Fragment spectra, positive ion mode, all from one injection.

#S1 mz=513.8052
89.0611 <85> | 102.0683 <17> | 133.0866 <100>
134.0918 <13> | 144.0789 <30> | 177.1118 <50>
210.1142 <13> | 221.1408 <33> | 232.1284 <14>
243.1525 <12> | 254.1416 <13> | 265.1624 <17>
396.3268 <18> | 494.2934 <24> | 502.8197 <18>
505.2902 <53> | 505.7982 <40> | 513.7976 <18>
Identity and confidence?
Small ions: 133.0866 C6H13O3+. Possible markers: 133.0866 (polyethylene glycol unit). Observed at 3.5 min.

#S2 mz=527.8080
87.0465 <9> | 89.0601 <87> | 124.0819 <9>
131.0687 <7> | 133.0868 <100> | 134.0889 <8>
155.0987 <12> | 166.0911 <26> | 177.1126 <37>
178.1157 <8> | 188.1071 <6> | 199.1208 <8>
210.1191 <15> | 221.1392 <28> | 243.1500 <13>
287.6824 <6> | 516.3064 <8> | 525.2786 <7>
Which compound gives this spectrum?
Small ions: 133.0868 C6H13O3+, 89.0601 C4H9O2+. Possible markers: 133.0868 (polyethylene glycol unit), 89.0601 (polyethylene glycol unit). Observed at 3.5 min.

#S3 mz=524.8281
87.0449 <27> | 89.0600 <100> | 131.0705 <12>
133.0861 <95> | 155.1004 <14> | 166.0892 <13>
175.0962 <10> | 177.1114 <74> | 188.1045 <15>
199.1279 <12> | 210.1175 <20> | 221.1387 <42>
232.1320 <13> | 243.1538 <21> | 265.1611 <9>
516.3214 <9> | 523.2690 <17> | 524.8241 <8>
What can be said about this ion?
Small ions: 133.0861 C6H13O3+, 131.0705 C6H11O3+, 89.0600 C4H9O2+, 87.0449 C4H7O2+. Possible markers: 133.0861 (polyethylene glycol unit), 89.0600 (polyethylene glycol unit). Observed at 3.5 min.

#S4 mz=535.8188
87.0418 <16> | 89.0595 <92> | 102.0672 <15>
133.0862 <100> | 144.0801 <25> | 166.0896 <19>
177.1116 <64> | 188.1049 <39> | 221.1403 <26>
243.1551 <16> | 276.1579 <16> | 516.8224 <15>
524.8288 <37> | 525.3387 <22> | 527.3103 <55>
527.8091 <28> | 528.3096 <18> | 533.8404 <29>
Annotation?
Small ions: 133.0862 C6H13O3+, 89.0595 C4H9O2+. Possible markers: 133.0862 (polyethylene glycol unit), 89.0595 (polyethylene glycol unit). Observed at 3.5 min.

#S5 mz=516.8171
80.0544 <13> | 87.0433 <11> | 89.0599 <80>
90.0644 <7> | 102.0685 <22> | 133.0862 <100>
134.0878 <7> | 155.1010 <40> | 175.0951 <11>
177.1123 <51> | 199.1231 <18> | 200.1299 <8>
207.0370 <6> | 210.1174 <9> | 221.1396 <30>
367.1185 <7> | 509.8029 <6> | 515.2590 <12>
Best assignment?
Small ions: 133.0862 C6H13O3+, 89.0599 C4H9O2+. Possible markers: 133.0862 (polyethylene glycol unit), 89.0599 (polyethylene glycol unit). Observed at 3.5 min.

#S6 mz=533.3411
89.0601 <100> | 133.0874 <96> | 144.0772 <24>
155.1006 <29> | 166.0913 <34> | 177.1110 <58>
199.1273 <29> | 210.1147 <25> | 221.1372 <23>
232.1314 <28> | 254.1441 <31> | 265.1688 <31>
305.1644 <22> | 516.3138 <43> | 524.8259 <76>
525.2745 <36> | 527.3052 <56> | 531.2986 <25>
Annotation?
Small ions: 144.0772 C5H10N3O2+, 89.0601 C4H9O2+. Possible markers: 89.0601 (polyethylene glycol unit). Observed at 3.5 min.

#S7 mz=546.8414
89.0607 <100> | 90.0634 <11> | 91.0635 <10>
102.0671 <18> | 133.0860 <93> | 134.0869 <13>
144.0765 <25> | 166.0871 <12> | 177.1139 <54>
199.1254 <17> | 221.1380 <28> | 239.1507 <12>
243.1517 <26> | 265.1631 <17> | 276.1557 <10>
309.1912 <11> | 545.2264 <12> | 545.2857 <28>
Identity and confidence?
Small ions: 166.0871 C9H12NO2+, 133.0860 C6H13O3+. Possible markers: 133.0860 (polyethylene glycol unit). Observed at 3.5 min.

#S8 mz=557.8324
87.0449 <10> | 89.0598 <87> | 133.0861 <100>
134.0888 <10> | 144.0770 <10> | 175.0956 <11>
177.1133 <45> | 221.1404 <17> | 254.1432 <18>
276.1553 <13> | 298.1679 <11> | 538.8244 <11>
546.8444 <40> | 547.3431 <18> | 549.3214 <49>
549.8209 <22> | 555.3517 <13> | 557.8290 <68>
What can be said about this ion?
Small ions: 144.0770 C5H10N3O2+, 133.0861 C6H13O3+, 89.0598 C4H9O2+. Possible markers: 133.0861 (polyethylene glycol unit), 89.0598 (polyethylene glycol unit). Observed at 3.5 min.

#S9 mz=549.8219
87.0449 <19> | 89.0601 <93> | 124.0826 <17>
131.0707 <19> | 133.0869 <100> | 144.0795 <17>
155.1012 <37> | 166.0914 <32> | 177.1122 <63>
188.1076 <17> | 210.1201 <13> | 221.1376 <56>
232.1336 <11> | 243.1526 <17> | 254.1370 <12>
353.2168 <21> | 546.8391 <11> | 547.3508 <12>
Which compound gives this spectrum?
Small ions: 133.0869 C6H13O3+, 131.0707 C6H11O3+, 89.0601 C4H9O2+, 87.0449 C4H7O2+. Possible markers: 133.0869 (polyethylene glycol unit), 89.0601 (polyethylene glycol unit). Observed at 3.5 min.

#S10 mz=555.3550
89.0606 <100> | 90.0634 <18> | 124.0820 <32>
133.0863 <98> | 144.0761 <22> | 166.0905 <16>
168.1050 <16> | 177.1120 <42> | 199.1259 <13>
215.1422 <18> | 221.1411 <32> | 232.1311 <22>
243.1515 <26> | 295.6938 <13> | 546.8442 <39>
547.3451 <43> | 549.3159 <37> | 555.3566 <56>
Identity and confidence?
Ion formula probably C30H51O9+. A better scan would help confirm this. Much of the strong signal is not assigned to this ion. Observed at 3.5 min.

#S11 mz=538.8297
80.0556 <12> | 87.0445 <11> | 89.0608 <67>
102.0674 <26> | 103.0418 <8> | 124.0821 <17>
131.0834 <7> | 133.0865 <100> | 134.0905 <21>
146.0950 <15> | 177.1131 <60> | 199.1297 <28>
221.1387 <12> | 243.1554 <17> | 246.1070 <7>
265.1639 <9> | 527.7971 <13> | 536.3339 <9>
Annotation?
Small ions: 133.0865 C6H13O3+, 87.0445 C4H7O2+. Possible markers: 133.0865 (polyethylene glycol unit). Observed at 3.5 min.

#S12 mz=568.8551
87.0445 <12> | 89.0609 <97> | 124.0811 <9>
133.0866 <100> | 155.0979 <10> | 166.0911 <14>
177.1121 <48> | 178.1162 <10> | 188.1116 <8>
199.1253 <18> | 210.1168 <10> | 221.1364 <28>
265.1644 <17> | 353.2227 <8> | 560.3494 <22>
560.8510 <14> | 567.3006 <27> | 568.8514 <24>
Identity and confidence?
Small ions: 133.0866 C6H13O3+, 87.0445 C4H7O2+. Possible markers: 133.0866 (polyethylene glycol unit). Observed at 3.5 min.

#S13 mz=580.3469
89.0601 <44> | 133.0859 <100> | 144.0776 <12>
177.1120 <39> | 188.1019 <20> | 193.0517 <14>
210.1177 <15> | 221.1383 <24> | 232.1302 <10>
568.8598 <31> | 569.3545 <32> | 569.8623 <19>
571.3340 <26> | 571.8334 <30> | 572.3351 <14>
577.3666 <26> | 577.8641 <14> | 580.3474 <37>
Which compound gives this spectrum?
Small ions: 144.0776 C5H10N3O2+, 133.0859 C6H13O3+, 89.0601 C4H9O2+. Possible markers: 133.0859 (polyethylene glycol unit), 89.0601 (polyethylene glycol unit). Observed at 3.5 min.

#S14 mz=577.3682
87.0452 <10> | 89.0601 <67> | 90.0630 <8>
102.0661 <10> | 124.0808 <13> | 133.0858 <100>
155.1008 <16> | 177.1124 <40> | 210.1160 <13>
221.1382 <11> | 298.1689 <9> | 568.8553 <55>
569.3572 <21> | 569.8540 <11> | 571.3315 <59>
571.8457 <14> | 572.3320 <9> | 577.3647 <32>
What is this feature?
Small ions: 102.0661 C3H8N3O+, 89.0601 C4H9O2+. Possible markers: 89.0601 (polyethylene glycol unit). Observed at 3.5 min.

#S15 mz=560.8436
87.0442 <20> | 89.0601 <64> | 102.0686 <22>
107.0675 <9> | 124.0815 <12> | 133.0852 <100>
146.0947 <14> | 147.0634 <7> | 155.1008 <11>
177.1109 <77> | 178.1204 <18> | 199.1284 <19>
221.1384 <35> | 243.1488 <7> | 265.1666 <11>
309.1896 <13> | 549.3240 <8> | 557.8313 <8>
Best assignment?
Small ions: 89.0601 C4H9O2+, 87.0442 C4H7O2+. Possible markers: 89.0601 (polyethylene glycol unit). Observed at 3.6 min.

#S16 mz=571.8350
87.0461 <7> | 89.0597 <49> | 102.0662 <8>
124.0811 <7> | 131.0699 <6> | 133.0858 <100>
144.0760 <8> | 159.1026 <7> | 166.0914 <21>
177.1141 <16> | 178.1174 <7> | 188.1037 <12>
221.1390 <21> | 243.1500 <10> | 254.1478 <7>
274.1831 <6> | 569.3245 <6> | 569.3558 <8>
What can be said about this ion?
Small ions: 159.1026 C8H15O3+, 102.0662 C3H8N3O+, 89.0597 C4H9O2+. Possible markers: 89.0597 (polyethylene glycol unit). Observed at 3.6 min.

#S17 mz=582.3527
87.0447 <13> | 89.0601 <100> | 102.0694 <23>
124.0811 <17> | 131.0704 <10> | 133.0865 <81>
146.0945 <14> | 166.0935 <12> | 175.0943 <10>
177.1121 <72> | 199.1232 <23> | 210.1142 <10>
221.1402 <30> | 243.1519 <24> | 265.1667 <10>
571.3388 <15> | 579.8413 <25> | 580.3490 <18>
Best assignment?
Small ions: 133.0865 C6H13O3+, 131.0704 C6H11O3+, 89.0601 C4H9O2+, 87.0447 C4H7O2+. Possible markers: 133.0865 (polyethylene glycol unit), 89.0601 (polyethylene glycol unit). Observed at 3.6 min.

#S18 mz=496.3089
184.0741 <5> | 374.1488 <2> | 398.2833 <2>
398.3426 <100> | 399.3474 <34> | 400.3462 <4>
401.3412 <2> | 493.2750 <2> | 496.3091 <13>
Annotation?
Ion formula probably C27H46NO5S+. Class: Steroids and steroid derivatives. Observed at 3.6 min.
Annotated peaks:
496.3091 = C27H46NO5S+ precursor
398.3426 = C27H44NO+

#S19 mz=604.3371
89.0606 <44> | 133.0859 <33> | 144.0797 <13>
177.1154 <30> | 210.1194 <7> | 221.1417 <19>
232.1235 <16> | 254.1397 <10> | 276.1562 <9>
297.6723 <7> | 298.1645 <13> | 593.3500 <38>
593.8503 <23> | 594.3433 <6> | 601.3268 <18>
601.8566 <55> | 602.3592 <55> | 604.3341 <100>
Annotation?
Small ions: 133.0859 C6H13O3+. Possible markers: 133.0859 (polyethylene glycol unit). Observed at 3.6 min.

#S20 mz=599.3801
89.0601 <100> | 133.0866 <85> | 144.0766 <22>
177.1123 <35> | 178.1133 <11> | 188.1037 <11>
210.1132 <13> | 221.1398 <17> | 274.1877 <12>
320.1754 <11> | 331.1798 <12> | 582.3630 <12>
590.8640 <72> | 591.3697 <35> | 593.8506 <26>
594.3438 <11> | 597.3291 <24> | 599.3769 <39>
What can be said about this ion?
Small ions: 144.0766 C5H10N3O2+, 133.0866 C6H13O3+, 89.0601 C4H9O2+. Possible markers: 133.0866 (polyethylene glycol unit), 89.0601 (polyethylene glycol unit). Observed at 3.6 min.

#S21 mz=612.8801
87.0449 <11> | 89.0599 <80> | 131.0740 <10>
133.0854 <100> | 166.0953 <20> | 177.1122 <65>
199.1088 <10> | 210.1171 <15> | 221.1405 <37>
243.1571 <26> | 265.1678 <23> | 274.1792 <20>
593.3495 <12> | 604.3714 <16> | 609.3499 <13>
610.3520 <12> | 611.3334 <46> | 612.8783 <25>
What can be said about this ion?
Small ions: 89.0599 C4H9O2+, 87.0449 C4H7O2+. Possible markers: 89.0599 (polyethylene glycol unit). Observed at 3.6 min.

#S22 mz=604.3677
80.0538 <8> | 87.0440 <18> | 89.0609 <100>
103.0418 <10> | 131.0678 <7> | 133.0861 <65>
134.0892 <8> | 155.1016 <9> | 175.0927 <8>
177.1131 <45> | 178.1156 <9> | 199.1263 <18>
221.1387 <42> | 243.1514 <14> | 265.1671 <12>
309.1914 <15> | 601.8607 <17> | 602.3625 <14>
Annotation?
Ion formula probably C30H54NO11+. A better scan would help confirm this. Observed at 3.6 min.
Annotated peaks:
309.1914 = C14H29O7+
221.1387 = C10H21O5+
177.1131 = C8H17O4+
133.0861 = C6H13O3+
89.0609 = C4H9O2+
87.0440 = C4H7O2+

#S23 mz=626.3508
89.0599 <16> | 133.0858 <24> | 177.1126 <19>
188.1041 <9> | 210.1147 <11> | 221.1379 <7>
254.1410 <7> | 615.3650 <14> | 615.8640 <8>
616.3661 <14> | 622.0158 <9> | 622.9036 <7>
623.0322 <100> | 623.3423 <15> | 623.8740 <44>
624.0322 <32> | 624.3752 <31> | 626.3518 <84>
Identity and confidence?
Ion formula probably C30H53NNaO11+. Another ion of the same compound would help confirm this. Much of the strong signal is not assigned to this ion. Observed at 3.6 min.

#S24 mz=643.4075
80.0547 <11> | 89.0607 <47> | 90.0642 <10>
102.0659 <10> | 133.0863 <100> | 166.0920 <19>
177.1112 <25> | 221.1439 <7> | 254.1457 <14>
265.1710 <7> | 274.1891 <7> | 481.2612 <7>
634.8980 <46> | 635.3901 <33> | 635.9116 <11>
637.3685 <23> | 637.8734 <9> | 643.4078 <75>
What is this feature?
Small ions: 133.0863 C6H13O3+. Possible markers: 133.0863 (polyethylene glycol unit). Observed at 3.6 min.

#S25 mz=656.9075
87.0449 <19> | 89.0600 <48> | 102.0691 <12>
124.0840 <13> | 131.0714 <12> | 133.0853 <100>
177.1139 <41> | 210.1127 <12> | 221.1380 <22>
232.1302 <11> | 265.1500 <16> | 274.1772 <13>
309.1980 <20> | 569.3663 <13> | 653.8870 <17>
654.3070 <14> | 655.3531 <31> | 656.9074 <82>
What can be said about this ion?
Small ions: 89.0600 C4H9O2+, 87.0449 C4H7O2+. Possible markers: 89.0600 (polyethylene glycol unit). Observed at 3.7 min.

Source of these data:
Source: Homo sapiens
Acquired on: maXis
Study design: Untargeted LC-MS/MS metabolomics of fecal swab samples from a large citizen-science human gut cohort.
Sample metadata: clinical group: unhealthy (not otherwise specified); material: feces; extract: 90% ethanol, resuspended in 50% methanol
Project: AmericanGut3K dataset
